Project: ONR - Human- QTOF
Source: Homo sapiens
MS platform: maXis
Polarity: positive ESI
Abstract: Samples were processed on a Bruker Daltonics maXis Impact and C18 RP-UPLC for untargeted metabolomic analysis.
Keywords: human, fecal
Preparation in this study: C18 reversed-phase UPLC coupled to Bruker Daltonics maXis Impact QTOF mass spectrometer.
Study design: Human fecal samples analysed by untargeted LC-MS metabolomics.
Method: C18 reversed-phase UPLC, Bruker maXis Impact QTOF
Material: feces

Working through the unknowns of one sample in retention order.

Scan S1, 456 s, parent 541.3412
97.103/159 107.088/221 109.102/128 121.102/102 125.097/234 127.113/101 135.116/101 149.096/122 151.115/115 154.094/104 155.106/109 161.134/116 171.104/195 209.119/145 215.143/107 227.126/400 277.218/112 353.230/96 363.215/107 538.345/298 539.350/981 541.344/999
Ion formula probably C29H49O9+. Another ion of the same compound would help confirm this.
Peaks:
  m/z 97.103 C7H13+
  m/z 107.088 C8H11+
  m/z 109.102 C8H13+
  m/z 121.102 C9H13+
  m/z 125.097 C8H13O+
  m/z 127.113 C8H15O+
  m/z 135.116 C10H15+
  m/z 149.096 C10H13O+
  m/z 155.106 C9H15O2+
  m/z 161.134 C12H17+
  m/z 209.119 C12H17O3+
  m/z 215.143 C15H19O+
  m/z 227.126 C12H19O4+
  m/z 277.218 C18H29O2+
  m/z 353.230 C20H33O5+
  m/z 363.215 C21H31O5+
  m/z 541.344 precursor

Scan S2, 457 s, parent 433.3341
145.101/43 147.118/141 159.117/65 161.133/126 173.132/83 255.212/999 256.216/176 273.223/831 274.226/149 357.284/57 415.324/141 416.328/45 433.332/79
[M+H]+ of C27H44O4; a weak lead is Barbourgenin, CC1C2C(CC3C4CCC5CC(O)CCC5(C)C4CCC32C)OC12CCC(CO)CO2 or something close to it.
Peaks:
  m/z 145.101 C11H13+
  m/z 147.118 C11H15+
  m/z 159.117 C12H15+
  m/z 161.133 C12H17+
  m/z 173.132 C13H17+
  m/z 255.212 C19H27+
  m/z 273.223 C19H29O+
  m/z 357.284 C24H37O2+ loss of C3H8O2
  m/z 415.324 C27H43O3+ loss of H2O

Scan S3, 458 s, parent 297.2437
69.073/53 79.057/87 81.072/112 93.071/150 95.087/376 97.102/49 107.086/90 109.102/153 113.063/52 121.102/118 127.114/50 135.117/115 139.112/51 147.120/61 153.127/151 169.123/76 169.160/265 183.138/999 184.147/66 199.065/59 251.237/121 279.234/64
Ion formula probably C18H33O3+.
Peaks:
  m/z 81.072 C6H9+
  m/z 93.071 C7H9+
  m/z 95.087 C7H11+
  m/z 97.102 C7H13+
  m/z 107.086 C8H11+
  m/z 109.102 C8H13+
  m/z 121.102 C9H13+
  m/z 135.117 C10H15+
  m/z 139.112 C9H15O+
  m/z 153.127 C10H17O+
  m/z 169.123 C10H17O2+
  m/z 169.160 C11H21O+
  m/z 183.138 C11H19O2+
  m/z 251.237 C17H31O+ loss of CH2O2
  m/z 279.234 C18H31O2+ loss of H2O

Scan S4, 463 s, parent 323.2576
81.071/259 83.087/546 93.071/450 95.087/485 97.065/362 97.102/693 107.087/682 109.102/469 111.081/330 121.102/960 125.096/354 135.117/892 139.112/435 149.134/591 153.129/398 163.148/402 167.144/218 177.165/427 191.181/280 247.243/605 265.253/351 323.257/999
Ion formula probably C18H36NaO3+. This scan alone may not settle the call.
Structure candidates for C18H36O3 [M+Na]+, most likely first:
  18-hydroxyoctadecanoic acid, O=C(O)CCCCCCCCCCCCCCCCCO: 0.13
  10(S)-Hydroxyoctadecanoic acid, CCCCCCCCC(O)CCCCCCCCC(=O)O: 0.06
  not listed: 0.81
Peaks:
  m/z 81.071 C6H9+
  m/z 83.087 C6H11+
  m/z 93.071 C7H9+
  m/z 95.087 C7H11+
  m/z 97.065 C6H9O+
  m/z 97.102 C7H13+
  m/z 107.087 C8H11+
  m/z 109.102 C8H13+
  m/z 111.081 C7H11O+
  m/z 121.102 C9H13+
  m/z 125.096 C8H13O+
  m/z 135.117 C10H15+
  m/z 139.112 C9H15O+
  m/z 149.134 C11H17+
  m/z 153.129 C10H17O+
  m/z 163.148 C12H19+
  m/z 167.144 C11H19O+
  m/z 177.165 C13H21+
  m/z 247.243 C18H31+ loss of H5NaO3
  m/z 323.257 precursor

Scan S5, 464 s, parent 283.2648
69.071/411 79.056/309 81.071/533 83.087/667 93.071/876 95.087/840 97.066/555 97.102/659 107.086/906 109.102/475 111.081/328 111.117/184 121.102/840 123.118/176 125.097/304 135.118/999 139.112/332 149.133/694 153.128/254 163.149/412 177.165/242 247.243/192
C18H35O2+; most likely C18H34O2 as [M+H]+. No structure assigned.
Peaks:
  m/z 69.071 C5H9+
  m/z 79.056 C6H7+
  m/z 81.071 C6H9+
  m/z 83.087 C6H11+
  m/z 93.071 C7H9+
  m/z 95.087 C7H11+
  m/z 97.066 C6H9O+
  m/z 97.102 C7H13+
  m/z 107.086 C8H11+
  m/z 109.102 C8H13+
  m/z 111.081 C7H11O+
  m/z 111.117 C8H15+
  m/z 121.102 C9H13+
  m/z 123.118 C9H15+
  m/z 125.097 C8H13O+
  m/z 135.118 C10H15+
  m/z 139.112 C9H15O+
  m/z 149.133 C11H17+
  m/z 153.128 C10H17O+
  m/z 247.243 C18H31+ loss of 2 H2O

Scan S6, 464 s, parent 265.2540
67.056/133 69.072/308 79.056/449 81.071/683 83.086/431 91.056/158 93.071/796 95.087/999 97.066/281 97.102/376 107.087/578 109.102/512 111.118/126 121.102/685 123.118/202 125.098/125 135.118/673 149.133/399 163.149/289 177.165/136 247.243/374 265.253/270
Ion formula probably C18H33O+. This scan alone may not settle the call.
Peaks:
  m/z 67.056 C5H7+
  m/z 69.072 C5H9+
  m/z 79.056 C6H7+
  m/z 81.071 C6H9+
  m/z 83.086 C6H11+
  m/z 91.056 C7H7+
  m/z 93.071 C7H9+
  m/z 95.087 C7H11+
  m/z 97.066 C6H9O+
  m/z 97.102 C7H13+
  m/z 107.087 C8H11+
  m/z 109.102 C8H13+
  m/z 111.118 C8H15+
  m/z 121.102 C9H13+
  m/z 123.118 C9H15+
  m/z 125.098 C8H13O+
  m/z 135.118 C10H15+
  m/z 149.133 C11H17+
  m/z 163.149 C12H19+
  m/z 177.165 C13H21+ loss of C5H12O
  m/z 247.243 C18H31+ loss of H2O
  m/z 265.253 precursor

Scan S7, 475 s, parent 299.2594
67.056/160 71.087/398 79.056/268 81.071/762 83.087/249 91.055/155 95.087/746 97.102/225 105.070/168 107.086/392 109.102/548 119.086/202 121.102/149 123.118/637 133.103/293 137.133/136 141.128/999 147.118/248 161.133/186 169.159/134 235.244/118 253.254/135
[M+H]+ of C18H34O3; best candidate, uncertain: 10-Oxooctadecanoic acid, CCCCCCCCC(=O)CCCCCCCCC(=O)O. Likely class: Fatty Acyls.
Structure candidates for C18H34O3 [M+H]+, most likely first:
  10-Oxooctadecanoic acid, CCCCCCCCC(=O)CCCCCCCCC(=O)O: 0.65
  not listed: 0.35
Peaks:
  m/z 67.056 C5H7+
  m/z 71.087 C5H11+
  m/z 79.056 C6H7+
  m/z 81.071 C6H9+
  m/z 83.087 C6H11+
  m/z 91.055 C7H7+
  m/z 95.087 C7H11+
  m/z 97.102 C7H13+
  m/z 105.070 C8H9+
  m/z 107.086 C8H11+
  m/z 109.102 C8H13+
  m/z 119.086 C9H11+
  m/z 121.102 C9H13+
  m/z 123.118 C9H15+
  m/z 133.103 C10H13+
  m/z 137.133 C10H17+
  m/z 141.128 C9H17O+
  m/z 147.118 C11H15+
  m/z 161.133 C12H17+
  m/z 169.159 C11H21O+
  m/z 235.244 C17H31+ loss of CH2O2 + H2O
  m/z 253.254 C17H33O+ loss of CH2O2

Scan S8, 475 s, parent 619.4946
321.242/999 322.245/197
Ion formula probably C36H68NaO6+. This scan alone may not settle the call.

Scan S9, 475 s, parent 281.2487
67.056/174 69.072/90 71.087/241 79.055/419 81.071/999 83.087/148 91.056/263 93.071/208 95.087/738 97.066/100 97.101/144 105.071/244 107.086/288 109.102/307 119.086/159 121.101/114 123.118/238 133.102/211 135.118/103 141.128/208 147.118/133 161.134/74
A weak lead: FA 18:1;O, C18H34O3, [M+H-H2O]+.
Peaks:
  m/z 67.056 C5H7+
  m/z 71.087 C5H11+
  m/z 79.055 C6H7+
  m/z 81.071 C6H9+
  m/z 83.087 C6H11+
  m/z 91.056 C7H7+
  m/z 93.071 C7H9+
  m/z 95.087 C7H11+
  m/z 97.066 C6H9O+
  m/z 97.101 C7H13+
  m/z 105.071 C8H9+
  m/z 107.086 C8H11+
  m/z 109.102 C8H13+
  m/z 119.086 C9H11+
  m/z 121.101 C9H13+
  m/z 123.118 C9H15+
  m/z 133.102 C10H13+
  m/z 135.118 C10H15+
  m/z 141.128 C9H17O+
  m/z 147.118 C11H15+

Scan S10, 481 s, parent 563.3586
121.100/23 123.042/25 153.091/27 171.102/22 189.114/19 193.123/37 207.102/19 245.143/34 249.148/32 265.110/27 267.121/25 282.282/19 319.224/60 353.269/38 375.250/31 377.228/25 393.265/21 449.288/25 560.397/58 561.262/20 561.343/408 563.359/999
Ion formula probably C30H52NaO8+. This scan alone may not settle the call.

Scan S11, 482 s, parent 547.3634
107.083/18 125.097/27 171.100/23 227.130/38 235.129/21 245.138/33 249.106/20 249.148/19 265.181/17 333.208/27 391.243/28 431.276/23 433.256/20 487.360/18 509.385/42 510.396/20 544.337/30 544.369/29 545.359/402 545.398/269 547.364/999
Ion formula probably C30H52NaO7+. This scan alone may not settle the call.

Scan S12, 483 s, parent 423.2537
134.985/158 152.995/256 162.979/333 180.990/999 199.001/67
[M+H]+ of C20H39O7P; best candidate, uncertain: dibutyl 2-dibutoxyphosphorylbutanedioate, CCCCOC(=O)CC(C(=O)OCCCC)P(=O)(OCCCC)OCCCC. This scan alone may not settle the call.
Structure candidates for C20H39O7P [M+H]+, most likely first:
  dibutyl 2-dibutoxyphosphorylbutanedioate, CCCCOC(=O)CC(C(=O)OCCCC)P(=O)(OCCCC)OCCCC: 0.58
  not listed: 0.42
Peaks:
  m/z 134.985 C3H4O4P+
  m/z 152.995 C3H6O5P+
  m/z 162.979 C4H4O5P+
  m/z 180.990 C4H6O6P+

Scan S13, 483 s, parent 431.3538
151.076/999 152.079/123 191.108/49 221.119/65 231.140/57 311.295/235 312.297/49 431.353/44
C28H47O3+; most likely C28H46O3 as [M+H]+. No structure assigned. Likely class: Prenol lipids.
Structure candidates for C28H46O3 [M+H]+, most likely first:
  Cc1c(O)cc2c(c1C)OC(C)(C(=O)CCC(C)CCCC(C)CCCC(C)C)CC2 (in silico): 0.08
  Cc1c(O)cc2c(c1C)OC(C)(CCCC(C)CCCC(C)CCCC(C)C)CC2=O: 0.04
  not listed: 0.88
Peaks:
  m/z 151.076 C9H11O2+
  m/z 191.108 C12H15O2+
  m/z 221.119 C13H17O3+
  m/z 231.140 C15H19O2+
  m/z 311.295 C20H39O2+
  m/z 431.353 precursor

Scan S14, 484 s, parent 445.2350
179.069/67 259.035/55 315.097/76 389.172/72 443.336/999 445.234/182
Ion formula probably C20H39NaO7P+. This scan alone may not settle the call. Some main peaks are unassigned, so the spectrum may be mixed.

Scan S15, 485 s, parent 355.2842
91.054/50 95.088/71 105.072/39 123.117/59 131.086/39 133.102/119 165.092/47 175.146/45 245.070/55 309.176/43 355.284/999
Ion formula probably C21H39O4+.
Structure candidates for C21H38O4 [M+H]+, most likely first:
  CCCCCC(O)C=CC1C(O)CC(O)C1CC=CCCCC(C)O: 0.11
  Rioprostil, CCCCC(C)(O)CC=CC1C(O)CC(=O)C1CCCCCCCO: 0.04
  not listed: 0.85
Peaks:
  m/z 91.054 C7H7+
  m/z 105.072 C8H9+
  m/z 123.117 C9H15+
  m/z 131.086 C10H11+
  m/z 133.102 C10H13+
  m/z 165.092 C10H13O2+
  m/z 355.284 precursor

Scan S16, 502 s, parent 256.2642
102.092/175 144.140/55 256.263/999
C16H34NO+; most likely C16H33NO as [M+H]+. No structure assigned.
Structure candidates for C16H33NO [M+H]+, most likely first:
  N-methylpentadecanamide, CCCCCCCCCCCCCCC(=O)NC: 0.07
  N,N-dimethyltetradecanamide, CCCCCCCCCCCCCC(=O)N(C)C: 0.04
  N-undecylpentanamide, CCCCCCCCCCCNC(=O)CCCC: 0.03
  not listed: 0.86
Peaks:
  m/z 102.092 C5H12NO+
  m/z 144.140 C8H18NO+
  m/z 256.263 precursor

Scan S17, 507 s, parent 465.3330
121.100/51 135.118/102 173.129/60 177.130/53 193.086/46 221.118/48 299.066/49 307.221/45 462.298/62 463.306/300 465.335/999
Composition C29H46NaO3+; not identified further. Another ion of the same compound would help confirm this.

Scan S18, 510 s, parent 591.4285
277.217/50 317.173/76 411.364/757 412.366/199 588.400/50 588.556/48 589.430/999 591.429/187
Ion formula probably C35H59O7+.

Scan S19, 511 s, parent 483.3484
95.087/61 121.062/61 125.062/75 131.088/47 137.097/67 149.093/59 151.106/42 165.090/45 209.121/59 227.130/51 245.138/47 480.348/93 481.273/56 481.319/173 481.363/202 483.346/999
Ion formula probably C31H47O4+. This scan alone may not settle the call.

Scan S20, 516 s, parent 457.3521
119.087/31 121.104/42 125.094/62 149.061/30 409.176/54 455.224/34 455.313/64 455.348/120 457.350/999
Ion formula probably C26H49O6+. Another ion of the same compound would help confirm this.

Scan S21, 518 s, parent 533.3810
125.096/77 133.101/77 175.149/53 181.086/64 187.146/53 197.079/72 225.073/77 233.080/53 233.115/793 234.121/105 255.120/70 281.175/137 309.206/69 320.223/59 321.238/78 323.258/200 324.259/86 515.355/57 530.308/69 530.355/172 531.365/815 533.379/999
Ion formula probably C30H54NaO6+.

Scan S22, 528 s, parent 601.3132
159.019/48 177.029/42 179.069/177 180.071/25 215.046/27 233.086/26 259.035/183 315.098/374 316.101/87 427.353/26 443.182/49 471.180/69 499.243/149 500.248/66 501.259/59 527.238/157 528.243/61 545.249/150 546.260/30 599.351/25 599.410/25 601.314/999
C28H51NaO10P+; most likely C28H51O10P as [M+Na]+. No structure assigned. This scan alone may not settle the call.
Peaks:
  m/z 159.019 C4H9NaO3P+
  m/z 177.029 C4H11NaO4P+
  m/z 427.353 C27H48NaO2+
  m/z 443.182 C19H33NaO8P+
  m/z 471.180 C20H33NaO9P+
  m/z 527.238 C24H41NaO9P+ loss of C4H10O
  m/z 545.249 C24H43NaO10P+ loss of C4H8
  m/z 601.314 precursor
